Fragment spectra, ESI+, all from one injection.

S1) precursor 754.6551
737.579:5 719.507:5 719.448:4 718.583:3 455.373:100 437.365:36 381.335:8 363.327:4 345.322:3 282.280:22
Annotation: Tentative formulas, best first: C45H88NO7+ (66% of fragment height). If right, neutral C45H87NO7, [M+H]+. Assuming C45H88NO7+: fragments: 455.373 C27H51O5+, 437.365 C27H49O4+, 381.335 C24H45O3+, 282.280 C18H36NO+. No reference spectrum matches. Elutes at 9.0 min.

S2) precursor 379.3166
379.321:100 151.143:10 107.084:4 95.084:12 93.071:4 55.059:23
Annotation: Ion formula C22H44NaO3+; adduct and structure open. This ion alone may not settle the call. Elutes at 9.0 min.

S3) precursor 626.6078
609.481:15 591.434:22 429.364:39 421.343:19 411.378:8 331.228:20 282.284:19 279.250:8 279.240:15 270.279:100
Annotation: Ion formula probably C39H80NO4+. Elutes at 9.1 min.

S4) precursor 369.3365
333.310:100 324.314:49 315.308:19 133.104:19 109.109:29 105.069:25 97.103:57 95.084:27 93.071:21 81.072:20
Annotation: Losses from the precursor: CH3NO to 324.314, 3 H2O to 315.308. Small ions: 93.071 C7H9+. Formula: undetermined. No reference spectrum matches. Elutes at 9.1 min.

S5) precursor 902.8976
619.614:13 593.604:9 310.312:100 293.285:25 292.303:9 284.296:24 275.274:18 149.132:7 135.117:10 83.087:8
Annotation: Small ions: 135.117 C10H15+, 83.087 C6H11+. Formula: undetermined. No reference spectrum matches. Elutes at 9.4 min.

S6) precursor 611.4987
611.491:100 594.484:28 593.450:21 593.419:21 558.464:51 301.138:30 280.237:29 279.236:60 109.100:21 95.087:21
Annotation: Small ions: 95.087 C7H11+. Formula: undetermined. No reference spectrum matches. Elutes at 9.4 min.

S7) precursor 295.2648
245.225:97[C18H29+ (loss of CH6O2)] 147.112:41 109.102:100[C8H13+] 95.086:81[C7H11+] 93.068:47 83.085:50[C6H11+] 81.068:51 79.057:46 69.070:86[C5H9+] 67.056:51[C5H7+]
Annotation: A weak lead: FA 18:1;O methyl ester, C19H36O3, [M+H-H2O]+. Confidence 0.63. Elutes at 9.4 min.

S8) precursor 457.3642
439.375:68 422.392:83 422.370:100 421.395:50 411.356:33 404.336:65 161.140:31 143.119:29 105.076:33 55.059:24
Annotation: Small ions: 161.140 C6H17N4O+. Formula: undetermined. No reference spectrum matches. Elutes at 9.4 min.

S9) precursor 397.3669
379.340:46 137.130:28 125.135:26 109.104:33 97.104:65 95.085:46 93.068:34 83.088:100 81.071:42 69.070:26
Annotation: Ion formula probably C25H49O3+. Elutes at 9.6 min.

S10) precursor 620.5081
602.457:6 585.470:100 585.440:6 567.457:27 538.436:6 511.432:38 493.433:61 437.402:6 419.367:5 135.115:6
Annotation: Losses from the precursor: H2O + NH3 to 585.470. Tentative formulas, best first: C41H66NO3+ (80% of fragment height). If right, neutral C41H65NO3, [M+H]+. Assuming C41H66NO3+: fragments: 585.470 C41H61O2+, 567.457 C41H59O+, 511.432 C38H55+, 437.402 C28H53O3+, 419.367 C31H47+. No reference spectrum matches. Elutes at 9.6 min.

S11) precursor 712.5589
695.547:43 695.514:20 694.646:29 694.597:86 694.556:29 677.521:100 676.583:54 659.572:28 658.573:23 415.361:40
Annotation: Losses from the precursor: H2O + NH3 to 677.521, HCl to 676.583. Formula: undetermined. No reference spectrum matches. Elutes at 9.6 min.

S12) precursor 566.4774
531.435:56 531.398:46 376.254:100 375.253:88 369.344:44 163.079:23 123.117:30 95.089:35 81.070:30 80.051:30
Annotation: Formula: undetermined. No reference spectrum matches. Elutes at 9.6 min.

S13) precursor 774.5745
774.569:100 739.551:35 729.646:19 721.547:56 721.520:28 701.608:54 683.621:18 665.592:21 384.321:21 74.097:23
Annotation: Small ions: 74.097 C4H12N+. Formula: undetermined. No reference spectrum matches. Elutes at 9.7 min.

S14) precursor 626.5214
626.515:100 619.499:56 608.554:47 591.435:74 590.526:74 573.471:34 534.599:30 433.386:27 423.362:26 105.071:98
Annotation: Small ions: 105.071 C8H9+. Formula: undetermined. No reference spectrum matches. Elutes at 9.7 min.

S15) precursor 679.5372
679.541:100[C38H71N4O6+ (precursor)] 580.466:12[C33H62N3O5+ (loss of C5H9NO)] 566.453:28[C32H60N3O5+] 467.386:15 466.400:9[C27H52N3O3+] 449.372:53 421.379:29 344.254:9[C17H34N3O4+] 231.170:43[C11H23N2O3+] 86.098:24[C5H12N+]
Annotation: C38H71N4O6+; most likely C38H70N4O6 as [M+H]+. No structure assigned. Confidence 0.76. Elutes at 9.7 min.

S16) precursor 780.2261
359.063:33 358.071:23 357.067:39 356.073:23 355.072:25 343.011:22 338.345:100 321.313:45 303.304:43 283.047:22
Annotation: Formula: undetermined. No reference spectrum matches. Elutes at 9.8 min.

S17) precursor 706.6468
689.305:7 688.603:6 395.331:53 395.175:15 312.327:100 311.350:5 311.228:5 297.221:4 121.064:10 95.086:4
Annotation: Tentative formulas, best first: C48H84NO2+ (57% of fragment height). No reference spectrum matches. Elutes at 9.8 min.

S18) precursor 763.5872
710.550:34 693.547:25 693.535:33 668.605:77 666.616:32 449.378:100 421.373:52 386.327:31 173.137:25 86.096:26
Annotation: Small ions: 86.096 C5H12N+. Often a marker: 86.096 (leucine or isoleucine immonium); isomers are possible. Formula: undetermined. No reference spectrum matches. Elutes at 9.9 min.

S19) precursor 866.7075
866.710:30[C58H92NO4+ (precursor)] 849.721:3 843.581:5 843.529:6 587.392:3 579.461:100[C42H59O+] 253.219:5[C16H29O2+]
Annotation: Ion formula probably C58H92NO4+. This ion alone may not settle the call. Confidence 0.70. Elutes at 9.9 min.

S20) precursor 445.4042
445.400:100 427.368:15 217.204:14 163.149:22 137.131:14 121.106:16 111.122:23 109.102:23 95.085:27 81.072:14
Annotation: Small ions: 109.102 C8H13+. Formula: undetermined. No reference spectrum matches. Elutes at 9.9 min.

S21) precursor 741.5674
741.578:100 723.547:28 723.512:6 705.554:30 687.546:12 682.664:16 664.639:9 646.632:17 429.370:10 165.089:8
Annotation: Ion formula probably C46H77O7+. Elutes at 10.0 min.

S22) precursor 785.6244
771.517:13 771.480:4 491.261:4 394.315:3 393.315:100[C28H41O+] 268.181:3
Annotation: Ion formula probably C56H81O2+. Confidence 0.81. Elutes at 10.0 min.

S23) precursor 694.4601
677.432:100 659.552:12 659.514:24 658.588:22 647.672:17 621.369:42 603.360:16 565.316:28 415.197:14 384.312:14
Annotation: Losses from the precursor: NH3 to 677.432. Formula: undetermined. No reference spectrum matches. Elutes at 10.1 min.

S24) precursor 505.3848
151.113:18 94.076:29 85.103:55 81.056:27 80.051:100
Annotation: Small ions: 85.103 C6H13+, 80.051 C5H6N+. Formula: undetermined. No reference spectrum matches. Elutes at 10.2 min.

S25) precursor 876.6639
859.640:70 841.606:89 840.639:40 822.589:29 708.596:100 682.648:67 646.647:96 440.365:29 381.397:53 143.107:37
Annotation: Losses from the precursor: NH3 to 859.640, 2 H2O to 840.639. Formula: undetermined. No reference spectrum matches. Elutes at 10.2 min.

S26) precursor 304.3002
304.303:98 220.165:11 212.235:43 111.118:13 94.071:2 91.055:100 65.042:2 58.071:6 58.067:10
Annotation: Small ions: 111.118 C8H15+, 91.055 C7H7+. Often a marker: 91.055 (benzyl or tropylium); isomers are possible. Formula: undetermined. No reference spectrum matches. Elutes at 10.3 min.

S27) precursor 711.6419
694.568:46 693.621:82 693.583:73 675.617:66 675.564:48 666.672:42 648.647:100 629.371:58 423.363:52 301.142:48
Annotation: Losses from the precursor: 2 H2O to 675.617. Formula: undetermined. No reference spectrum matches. Elutes at 10.4 min.

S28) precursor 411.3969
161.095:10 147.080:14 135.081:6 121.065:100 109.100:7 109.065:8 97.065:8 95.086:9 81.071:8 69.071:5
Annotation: Small ions: 95.086 C7H11+, 81.071 C6H9+. Tentative formulas, best first: C25H51N2O2+ (100% of fragment height). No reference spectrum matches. Elutes at 10.4 min.

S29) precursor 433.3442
433.346:100[C29H46NaO+ (precursor)] 224.050:6 167.074:5 149.024:9 135.080:11[C9H11O+] 133.063:33[C7H10NaO+] 121.064:13 119.083:13 60.083:22 46.073:3
Annotation: Tentatively Stigmasta-4,22-dien-3-one, CCC(C=CC(C)C1CCC2C3CCC4=CC(=O)CCC4(C)C3CCC12C)C(C)C (C29H46O, [M+Na]+). Likely class: Steroids and steroid derivatives. This ion alone may not settle the call. Confidence 0.53. Elutes at 10.7 min.

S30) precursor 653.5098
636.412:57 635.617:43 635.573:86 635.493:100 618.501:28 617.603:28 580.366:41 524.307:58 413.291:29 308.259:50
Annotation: C37H69N2O7+; most likely C37H68N2O7 as [M+H]+. No structure assigned. Elutes at 10.7 min.

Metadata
Source given for the study: unidentified soil organisms
Mass spectrometer: TripleTOF 5600
Sample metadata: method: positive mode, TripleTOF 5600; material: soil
Project: Nitrogen deposition soil samples
Repository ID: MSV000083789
